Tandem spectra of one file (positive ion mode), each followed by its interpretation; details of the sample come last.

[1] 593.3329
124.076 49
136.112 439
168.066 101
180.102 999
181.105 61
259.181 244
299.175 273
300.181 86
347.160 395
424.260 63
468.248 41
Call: [M+H]+ of C33H44N4O6; best candidate, uncertain: Urobilinogen, CCC1=C(C)C(Cc2[nH]c(Cc3[nH]c(CC4NC(=O)C(C)=C4CC)c(C)c3CCC(=O)O)c(CCC(=O)O)c2C)NC1=O. Likely class: Tetrapyrroles and derivatives. Estimated probability 0.61. Observed at 5.0 min.
Candidates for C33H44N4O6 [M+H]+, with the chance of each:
- Urobilinogen, CCC1=C(C)C(Cc2[nH]c(Cc3[nH]c(CC4NC(=O)C(C)=C4CC)c(C)c3CCC(=O)O)c(CCC(=O)O)c2C)NC1=O (0.61)
- CCC1=C(C)C(Cc2[nH]c(Cc3[nH]c(CC4NC(=O)C(CC)=C4C)c(C)c3CCC(=O)O)c(CCC(=O)O)c2C)NC1=O (0.08)
- not listed (0.31)
Peak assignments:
- 124.076 = C7H10NO+
- 136.112 = C9H14N+
- 168.066 = C8H10NO3+
- 180.102 = C10H14NO2+
- 259.181 = C16H23N2O+
- 299.175 = C18H23N2O2+
- 347.160 = C18H23N2O5+
- 424.260 = C25H34N3O3+

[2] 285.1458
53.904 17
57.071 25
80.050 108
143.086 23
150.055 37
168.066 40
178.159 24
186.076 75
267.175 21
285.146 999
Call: Best ion formula, uncertain: C16H22NaO3+. A better scan would help confirm this. Observed at 5.0 min.

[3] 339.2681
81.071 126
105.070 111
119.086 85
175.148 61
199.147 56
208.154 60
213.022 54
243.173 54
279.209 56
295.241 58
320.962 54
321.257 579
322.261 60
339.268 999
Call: Best ion formula, uncertain: C24H35O+. Estimated probability 0.59. Observed at 5.0 min.
Peak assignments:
- 81.071 = C6H9+
- 105.070 = C8H9+
- 119.086 = C9H11+
- 175.148 = C13H19+
- 295.241 = C22H31+
- 321.257 = C24H33+
- 339.268 = C24H35O+ (precursor)

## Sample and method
Organism: Rattus norvegicus
Instrument: Q Exactive
Study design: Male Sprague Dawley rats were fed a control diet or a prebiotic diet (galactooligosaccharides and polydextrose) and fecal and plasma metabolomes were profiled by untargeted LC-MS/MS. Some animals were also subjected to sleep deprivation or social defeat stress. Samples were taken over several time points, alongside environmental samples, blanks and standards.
Sleep: sleep deprivation
Material: feces
Method: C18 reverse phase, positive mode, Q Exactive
Treatment: control diet
Latitude and longitude as deposited: 42.06 N, 87.67 W
Strain: Sprague Dawley
Time: time point 4
Extract: methanol-water methanol-water (1:1)
Data set: ONR Primary - Stool and Plasma
